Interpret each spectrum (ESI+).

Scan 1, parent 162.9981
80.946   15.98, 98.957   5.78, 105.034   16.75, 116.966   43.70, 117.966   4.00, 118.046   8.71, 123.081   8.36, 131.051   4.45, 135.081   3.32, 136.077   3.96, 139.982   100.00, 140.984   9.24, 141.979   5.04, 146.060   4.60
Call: Reads as inorganic or metal-containing ion. Retention 51 s.

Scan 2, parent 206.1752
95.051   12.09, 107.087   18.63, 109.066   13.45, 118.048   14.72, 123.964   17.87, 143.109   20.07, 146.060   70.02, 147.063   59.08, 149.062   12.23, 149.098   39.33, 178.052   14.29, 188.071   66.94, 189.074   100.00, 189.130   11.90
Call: Tentative composition C10H24NO3+. Some main peaks are unassigned, so the spectrum may be mixed. Retention 58 s.

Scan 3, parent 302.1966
81.071   6.18, 84.082   4.15 = C5H10N+, 86.098   6.84, 102.092   100.00 = C5H12NO+, 123.046   9.67, 123.117   25.07 = C9H15+, 137.060   43.43 = C8H9O2+, 139.041   6.71, 141.056   3.54, 147.045   3.74, 151.039   30.52 = C8H7O3+, 181.052   6.13, 245.072   3.53, 302.196   62.01 = precursor
Call: Tentatively CC1(C)CC(OC(=O)CCC(=O)O)CC(C)(C)N1CCO (C15H27NO5, [M+H]+). Retention 56 s.
Possible structures for C15H27NO5 [M+H]+ (probability): CC1(C)CC(OC(=O)CCC(=O)O)CC(C)(C)N1CCO (69%); other (31%)

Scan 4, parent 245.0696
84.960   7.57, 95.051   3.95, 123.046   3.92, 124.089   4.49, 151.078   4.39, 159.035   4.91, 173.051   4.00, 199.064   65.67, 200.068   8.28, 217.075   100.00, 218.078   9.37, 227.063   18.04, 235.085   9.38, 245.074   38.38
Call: Reads as metal adduct ion. Retention 63 s.

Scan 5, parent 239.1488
89.060   100.00 = C4H9O2+, 90.065   4.58, 95.051   3.23, 99.046   3.80, 107.072   3.98, 109.066   3.22, 123.082   3.35, 133.086   43.80 = C6H13O3+, 134.091   3.38, 163.078   3.89, 177.115   3.90, 181.089   3.24, 195.123   9.38 = C8H19O5+, 223.095   5.34
Call: Tentatively pentaethylene glycol, OCCOCCOCCOCCOCCO (C10H22O6, [M+H]+). Class: Organooxygen compounds. Retention 54 s.
Possible structures for C10H22O6 [M+H]+ (probability): pentaethylene glycol, OCCOCCOCCOCCOCCO (51%); other (49%)

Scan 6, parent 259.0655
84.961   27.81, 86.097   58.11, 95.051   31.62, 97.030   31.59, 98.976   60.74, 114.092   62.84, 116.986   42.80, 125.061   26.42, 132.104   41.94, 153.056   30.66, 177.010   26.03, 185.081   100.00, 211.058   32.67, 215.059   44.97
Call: No annotation. Retention 75 s.

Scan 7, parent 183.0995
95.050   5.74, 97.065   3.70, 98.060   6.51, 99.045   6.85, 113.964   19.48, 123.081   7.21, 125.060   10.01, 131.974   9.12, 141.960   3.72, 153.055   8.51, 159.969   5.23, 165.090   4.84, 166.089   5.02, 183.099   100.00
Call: Precursor loses H2O to 165.090. By mass alone: 125.060 C7H9O2+. Retention 53 s.

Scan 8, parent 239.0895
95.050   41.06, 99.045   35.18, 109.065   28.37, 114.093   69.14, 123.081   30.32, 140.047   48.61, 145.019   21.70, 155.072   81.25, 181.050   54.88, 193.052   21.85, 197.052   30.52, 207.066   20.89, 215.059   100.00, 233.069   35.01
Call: Ion formula C10H16NaO5+; adduct and structure open. A better scan would help confirm this. Some main peaks are unassigned, so the spectrum may be mixed. Retention 73 s.

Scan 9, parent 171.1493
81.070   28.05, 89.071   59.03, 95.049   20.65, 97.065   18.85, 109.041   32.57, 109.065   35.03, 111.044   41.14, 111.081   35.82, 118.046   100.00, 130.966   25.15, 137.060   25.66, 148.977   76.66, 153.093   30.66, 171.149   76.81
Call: Tentative composition C9H19N2O+. A better scan would help confirm this. Some main peaks are unassigned, so the spectrum may be mixed. Retention 48 s.

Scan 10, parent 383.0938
125.098   6.92, 143.108   6.16 = C8H15O2+, 185.045   18.58 = C8H9O5+, 187.030   5.53, 205.042   4.08, 207.029   6.68 = C10H7O5+, 221.045   14.55 = C11H9O5+, 223.039   25.98, 225.037   40.36 = C8H10NaO6+, 246.998   6.90, 265.005   39.72, 361.066   6.04, 371.091   4.59, 383.093   100.00 = precursor
Call: Tentatively Benzoic acid + 1O, 2MeO, O-Hex, COc1cc(C(=O)OC2OC(CO)C(O)C(O)C2O)cc(OC)c1O or a related isomer (C15H20O10, [M+Na]+). Retention 59 s.

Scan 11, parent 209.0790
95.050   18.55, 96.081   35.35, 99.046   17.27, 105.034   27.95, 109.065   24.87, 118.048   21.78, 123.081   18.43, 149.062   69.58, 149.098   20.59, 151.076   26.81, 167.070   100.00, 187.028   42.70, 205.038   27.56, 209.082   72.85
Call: By mass alone: 109.065 C7H9O+, 95.050 C6H7O+. Retention 55 s.

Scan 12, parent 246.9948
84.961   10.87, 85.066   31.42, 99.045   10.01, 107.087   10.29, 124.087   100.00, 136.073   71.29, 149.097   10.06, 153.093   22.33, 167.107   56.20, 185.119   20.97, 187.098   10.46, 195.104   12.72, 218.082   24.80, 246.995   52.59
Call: Unassigned. Retention 63 s.

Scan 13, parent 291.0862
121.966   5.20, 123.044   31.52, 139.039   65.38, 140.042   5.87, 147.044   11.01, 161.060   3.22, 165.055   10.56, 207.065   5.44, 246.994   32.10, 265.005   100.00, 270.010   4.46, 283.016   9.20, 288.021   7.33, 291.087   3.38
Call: Likely epicatechin, Oc1cc(O)c2c(c1)OC(c1ccc(O)c(O)c1)C(O)C2 (C15H14O6, [M+H]+). Some main peaks are unassigned, so the spectrum may be mixed. Retention 62 s.

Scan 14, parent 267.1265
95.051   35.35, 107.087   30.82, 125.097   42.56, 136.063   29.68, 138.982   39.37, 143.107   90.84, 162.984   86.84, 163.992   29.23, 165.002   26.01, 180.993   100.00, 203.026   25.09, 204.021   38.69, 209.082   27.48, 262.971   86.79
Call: No annotation. Retention 52 s.

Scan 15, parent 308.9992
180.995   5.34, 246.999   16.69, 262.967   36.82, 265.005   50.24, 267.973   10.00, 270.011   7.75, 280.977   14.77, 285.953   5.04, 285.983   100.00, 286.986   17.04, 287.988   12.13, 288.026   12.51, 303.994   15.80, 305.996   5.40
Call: Probably not a sample metabolite as such: iron adduct ion, FeC11H13N2O3S+. Retention 62 s.

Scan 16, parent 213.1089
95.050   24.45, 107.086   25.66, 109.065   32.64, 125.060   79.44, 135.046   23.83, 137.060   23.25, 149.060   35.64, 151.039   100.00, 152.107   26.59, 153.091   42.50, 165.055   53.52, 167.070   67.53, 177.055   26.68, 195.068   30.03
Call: Unassigned. Retention 53 s.

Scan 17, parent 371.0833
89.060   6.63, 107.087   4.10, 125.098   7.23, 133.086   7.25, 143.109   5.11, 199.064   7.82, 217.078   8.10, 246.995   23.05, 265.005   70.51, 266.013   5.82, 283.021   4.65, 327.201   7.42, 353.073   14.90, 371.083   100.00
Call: Precursor loses H2O to 353.073. By mass alone: 89.060 C4H9O2+. Formula candidates: C19H13F2N2O4+ (score 0.70, explains 70%). The first would be C19H12F2N2O4 as [M+H]+. Retention 62 s.

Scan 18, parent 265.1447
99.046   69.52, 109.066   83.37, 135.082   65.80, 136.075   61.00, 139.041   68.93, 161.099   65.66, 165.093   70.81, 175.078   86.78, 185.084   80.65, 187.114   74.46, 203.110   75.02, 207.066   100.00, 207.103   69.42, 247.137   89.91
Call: No confident match or formula. Retention 69 s.

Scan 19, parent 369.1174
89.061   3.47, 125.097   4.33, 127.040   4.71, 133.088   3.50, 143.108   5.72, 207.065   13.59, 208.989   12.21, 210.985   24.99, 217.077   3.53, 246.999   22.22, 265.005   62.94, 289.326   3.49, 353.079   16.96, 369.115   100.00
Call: Ion formula C15H22NaO9+; adduct and structure open. A better scan would help confirm this. Retention 48 s.

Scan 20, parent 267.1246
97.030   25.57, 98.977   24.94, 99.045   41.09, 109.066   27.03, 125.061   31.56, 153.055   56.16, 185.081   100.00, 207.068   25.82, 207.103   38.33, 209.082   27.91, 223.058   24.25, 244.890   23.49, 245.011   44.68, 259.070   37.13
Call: Precursor loses C2H4O2 to 207.103. By mass alone: 153.055 C8H9O3+, 99.045 C5H7O2+. Retention 77 s.

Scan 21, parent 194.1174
89.060   22.08, 93.071   7.34 = C7H9+, 105.071   6.95, 107.049   9.41 = C7H7O+, 107.086   15.94 = C8H11+, 118.047   10.06, 131.087   6.68, 135.044   50.68 = C8H7O2+, 135.082   14.86, 149.096   11.00 = C10H13O+, 152.107   7.93 = C9H14NO+, 170.973   7.23, 177.091   9.01 = C11H13O2+, 194.118   100.00 = precursor
Call: Ion C11H16NO2+, likely [M+H]+ of C11H15NO2; structure open. Retention 62 s.

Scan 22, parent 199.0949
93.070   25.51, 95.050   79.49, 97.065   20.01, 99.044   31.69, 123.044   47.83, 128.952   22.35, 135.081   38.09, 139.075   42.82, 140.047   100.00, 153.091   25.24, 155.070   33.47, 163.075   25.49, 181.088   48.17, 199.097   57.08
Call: Precursor loses 2 H2O to 163.075, CH2O2 to 153.091. By mass alone: 123.044 C7H7O2+, 99.044 C5H7O2+, 97.065 C6H9O+. Retention 49 s.

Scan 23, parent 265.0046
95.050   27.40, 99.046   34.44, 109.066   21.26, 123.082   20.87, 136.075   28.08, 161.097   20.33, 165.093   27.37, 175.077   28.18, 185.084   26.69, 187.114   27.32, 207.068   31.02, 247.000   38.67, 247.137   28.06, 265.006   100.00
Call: No confident match or formula. Retention 65 s.

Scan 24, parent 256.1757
89.060   100.00 = C4H9O2+ (*CCOCCO), 90.064   4.71, 95.087   5.17, 99.046   6.29, 109.066   6.84, 111.082   7.08, 133.086   61.47 = C6H13O3+ (*CCOCCOCCO), 151.099   5.16, 177.112   9.51 = C8H17O4+ (*CCOCCOCCOCCO), 215.040   6.68, 216.058   6.26, 239.149   65.23 = C10H23O6+, 240.153   10.19, 253.017   5.01
Call: Likely pentaethylene glycol, OCCOCCOCCOCCOCCO (C10H22O6, [M+NH4]+). Class: Organooxygen compounds. Retention 61 s.
Possible structures for C10H22O6 [M+NH4]+ (probability): pentaethylene glycol, OCCOCCOCCOCCOCCO (87%); other (13%)

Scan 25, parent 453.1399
123.044   49.41 = C7H7O2+, 124.049   4.68, 139.039   100.00 = C7H7O3+, 140.044   6.36, 147.044   13.70 = C9H7O2+, 165.055   20.53 = C9H9O3+, 169.051   2.27, 207.068   6.77, 227.179   5.97, 291.086   26.98 = C15H15O6+, 292.095   5.01
Call: Tentatively Catechin 7-O-glucopyranoside, OCC1OC(Oc2cc(O)c3c(c2)OC(c2ccc(O)c(O)c2)C(O)C3)C(O)C(O)C1O or a related isomer (C21H24O11, [M+H]+). Retention 60 s.
Possible structures for C21H24O11 [M+H]+ (probability): Catechin 7-O-glucopyranoside, OCC1OC(Oc2cc(O)c3c(c2)OC(c2ccc(O)c(O)c2)C(O)C3)C(O)C(O)C1O (50%); Catechin-5-O-glucoside, OCC1OC(Oc2cc(O)cc3c2CC(O)C(c2ccc(O)c(O)c2)O3)C(O)C(O)C1O (17%); Catechin 4'-O-glucopyranoside, OCC1OC(Oc2ccc(C3Oc4cc(O)cc(O)c4CC3O)cc2O)C(O)C(O)C1O (7%); Catechin 3'-glucoside, OCC1OC(Oc2cc(C3Oc4cc(O)cc(O)c4CC3O)ccc2O)C(O)C(O)C1O (5%); other (21%)

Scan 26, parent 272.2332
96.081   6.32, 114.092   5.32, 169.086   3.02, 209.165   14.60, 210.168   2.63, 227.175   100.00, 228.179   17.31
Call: Precursor loses C2H7N to 227.175. Formula candidates: C14H30N3O2+ (score 0.50, explains 56%). The first would be C14H29N3O2 as [M+H]+. If C14H30N3O2+: fragment formulas: 227.175 C12H23N2O2+, 209.165 C12H21N2O+, 114.092 C6H12NO+, 96.081 C6H10N+. Retention 50 s.

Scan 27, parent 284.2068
89.060   62.16 = C4H9O2+, 90.064   3.20, 133.086   52.83 = C6H13O3+, 134.089   4.51, 151.099   4.40, 177.112   7.40, 195.126   4.55, 239.149   100.00 = C10H23O6+, 240.152   14.55, 261.001   2.96, 261.964   3.74, 262.967   6.68, 279.011   5.77, 279.970   5.65
Call: Ion C12H30NO6+, likely [M+NH4]+ of C12H26O6; structure open. A better scan would help confirm this. Retention 63 s.

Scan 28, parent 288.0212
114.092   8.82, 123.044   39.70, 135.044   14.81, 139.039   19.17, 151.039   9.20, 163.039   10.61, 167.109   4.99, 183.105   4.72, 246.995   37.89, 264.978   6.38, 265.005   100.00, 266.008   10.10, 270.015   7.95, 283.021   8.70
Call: Not annotated. Retention 66 s.

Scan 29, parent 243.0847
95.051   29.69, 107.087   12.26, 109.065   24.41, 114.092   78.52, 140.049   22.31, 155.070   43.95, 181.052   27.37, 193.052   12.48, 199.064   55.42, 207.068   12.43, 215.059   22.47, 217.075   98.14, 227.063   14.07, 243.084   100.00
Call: Tentative composition C9H16NaO6+. This ion alone may not settle the call. Some main peaks are unassigned, so the spectrum may be mixed. Retention 65 s.

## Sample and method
Listed for the study as a whole: Homo sapiens, environmental samples
Acquired on: Orbitrap (Q-Exactive)
Study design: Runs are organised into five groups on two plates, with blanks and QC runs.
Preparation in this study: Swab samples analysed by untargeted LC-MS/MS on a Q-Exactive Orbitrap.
This injection: material: swab
Accession: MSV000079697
